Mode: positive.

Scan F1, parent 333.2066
135.0763;0.40 C7H12NaO+
163.0724;0.20 C8H12NaO2+
165.1093;0.15
204.1111;1.00
205.1178;0.17 C11H18NaO2+
206.1251;0.12
207.0982;0.63 C10H16NaO3+
221.1149;0.15
236.1005;0.11
245.1127;0.57 C13H18NaO3+
246.1569;0.15
247.1299;0.64
331.1813;0.12
333.2022;0.89 C18H30NaO4+ (precursor)
Best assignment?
Likely formula C18H30O4 ([M+Na]+, ion C18H30NaO4+). This scan alone may not settle the call. (p = 0.72). It comes off at 5.6 min.

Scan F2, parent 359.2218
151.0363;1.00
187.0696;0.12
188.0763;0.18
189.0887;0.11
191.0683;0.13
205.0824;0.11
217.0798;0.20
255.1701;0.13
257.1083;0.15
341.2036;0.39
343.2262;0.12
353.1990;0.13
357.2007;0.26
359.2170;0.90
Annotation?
The ion is C20H32NaO4+. This scan alone may not settle the call. It comes off at 6.7 min.

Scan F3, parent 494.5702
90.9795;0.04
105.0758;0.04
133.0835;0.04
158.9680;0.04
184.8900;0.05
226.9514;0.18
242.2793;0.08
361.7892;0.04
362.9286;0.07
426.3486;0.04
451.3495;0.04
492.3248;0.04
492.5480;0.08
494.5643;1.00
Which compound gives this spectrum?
Tentative composition C34H72N+. This scan alone may not settle the call. It comes off at 10.5 min.

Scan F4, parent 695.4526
191.0695;0.42
233.1106;0.14
257.1087;0.30
267.1429;0.13 C11H23O7+
295.1225;0.20
359.2157;1.00 C20H32NaO4+
360.2191;0.27
361.2293;0.22
365.2062;0.16 C22H30NaO3+
381.1986;0.37
383.2175;0.36
384.1604;0.12
384.2172;0.20
418.2212;0.12
What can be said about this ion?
Tentative composition C40H64NaO8+. This scan alone may not settle the call. (p = 0.77). It comes off at 6.6 min.

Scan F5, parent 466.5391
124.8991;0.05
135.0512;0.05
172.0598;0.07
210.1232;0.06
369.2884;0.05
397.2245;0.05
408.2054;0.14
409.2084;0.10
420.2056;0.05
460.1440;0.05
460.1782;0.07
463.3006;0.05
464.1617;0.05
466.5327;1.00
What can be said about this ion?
Tentative composition C32H68N+. This scan alone may not settle the call. It comes off at 9.6 min.

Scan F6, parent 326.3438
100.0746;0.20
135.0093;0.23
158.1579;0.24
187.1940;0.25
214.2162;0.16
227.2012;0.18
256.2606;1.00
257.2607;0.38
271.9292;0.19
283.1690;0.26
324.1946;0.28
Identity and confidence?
[M+H]+ of C21H43NO; a weak lead is amylamine-C16:0, CCCCCCCCCCCCCCCC(=O)NCCCCC or something close to it. It comes off at 9.8 min.

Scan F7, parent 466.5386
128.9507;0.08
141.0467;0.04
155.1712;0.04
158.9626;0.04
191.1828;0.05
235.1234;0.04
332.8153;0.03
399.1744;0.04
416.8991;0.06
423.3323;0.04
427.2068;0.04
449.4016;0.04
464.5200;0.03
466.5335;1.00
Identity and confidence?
Tentative composition C32H68N+. This scan alone may not settle the call. It comes off at 10.4 min.

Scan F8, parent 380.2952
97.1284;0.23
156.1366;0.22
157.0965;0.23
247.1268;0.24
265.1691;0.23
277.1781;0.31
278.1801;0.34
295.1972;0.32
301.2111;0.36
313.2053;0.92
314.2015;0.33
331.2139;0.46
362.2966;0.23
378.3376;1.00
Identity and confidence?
Tentative composition C24H39NNaO+. Another ion of the same compound would help confirm this. Some main peaks are unassigned, so the spectrum may be mixed. It comes off at 9.0 min.

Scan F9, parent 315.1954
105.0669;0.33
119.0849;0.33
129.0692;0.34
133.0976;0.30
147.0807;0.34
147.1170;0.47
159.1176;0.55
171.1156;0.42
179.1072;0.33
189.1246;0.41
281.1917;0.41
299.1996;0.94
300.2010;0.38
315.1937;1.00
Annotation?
Tentative composition C20H27O3+. It comes off at 5.8 min.

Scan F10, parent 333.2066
135.0787;0.08
163.0705;0.08
204.1114;1.00
205.1157;0.17
207.1000;0.14
229.0820;0.10
236.0992;0.10
245.1116;0.20
246.1573;0.07
247.1301;0.72
248.1326;0.10
287.1618;0.13 C16H24NaO3+
331.1587;0.06
333.2030;0.55 C18H30NaO4+ (precursor)
Identity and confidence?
Likely formula C18H30O4 ([M+Na]+, ion C18H30NaO4+). This scan alone may not settle the call. (p = 0.73). It comes off at 5.6 min.

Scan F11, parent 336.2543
175.1097;0.05 C12H15O+
176.1105;0.04
205.0863;0.06
206.1150;1.00 C12H16NO2+
207.1184;0.13
275.2013;0.06 C18H27O2+
292.2306;0.09
293.2286;0.06
318.2401;0.10 C20H32NO2+
334.2357;0.15
336.2498;0.48 C20H34NO3+ (precursor)
Best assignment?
Tentative composition C20H34NO3+. (p = 0.61). It comes off at 5.8 min.

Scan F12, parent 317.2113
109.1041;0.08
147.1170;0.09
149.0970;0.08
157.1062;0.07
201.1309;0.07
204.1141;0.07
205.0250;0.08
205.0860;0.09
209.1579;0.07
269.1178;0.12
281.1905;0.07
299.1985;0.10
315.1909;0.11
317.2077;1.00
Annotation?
Tentative composition C20H29O3+. It comes off at 5.0 min.

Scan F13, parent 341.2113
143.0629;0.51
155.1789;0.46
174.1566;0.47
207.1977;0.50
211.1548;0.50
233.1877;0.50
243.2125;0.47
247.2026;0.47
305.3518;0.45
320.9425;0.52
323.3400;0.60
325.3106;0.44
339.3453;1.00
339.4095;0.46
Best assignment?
Tentative composition C22H29O3+. This scan alone may not settle the call. It comes off at 5.4 min.

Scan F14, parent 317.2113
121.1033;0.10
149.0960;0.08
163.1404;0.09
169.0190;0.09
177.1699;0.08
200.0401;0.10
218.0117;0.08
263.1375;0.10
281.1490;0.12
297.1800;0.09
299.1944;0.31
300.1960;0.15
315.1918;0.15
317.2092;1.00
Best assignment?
Tentative composition C20H29O3+. This scan alone may not settle the call. It comes off at 5.0 min.

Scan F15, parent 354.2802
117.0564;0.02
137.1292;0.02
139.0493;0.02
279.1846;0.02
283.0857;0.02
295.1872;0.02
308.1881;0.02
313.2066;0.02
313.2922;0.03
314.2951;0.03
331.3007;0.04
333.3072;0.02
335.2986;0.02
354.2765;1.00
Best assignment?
Tentative composition C22H37NNaO+. Another ion of the same compound would help confirm this. It comes off at 8.7 min.

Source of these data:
Sample origin: Cyanobacteria
Acquired on: maXis
Preparation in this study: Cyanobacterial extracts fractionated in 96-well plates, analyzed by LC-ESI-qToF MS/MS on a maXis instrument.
Method: LC-ESI-qToF MS/MS, maXis
Study: Cyanobacteria
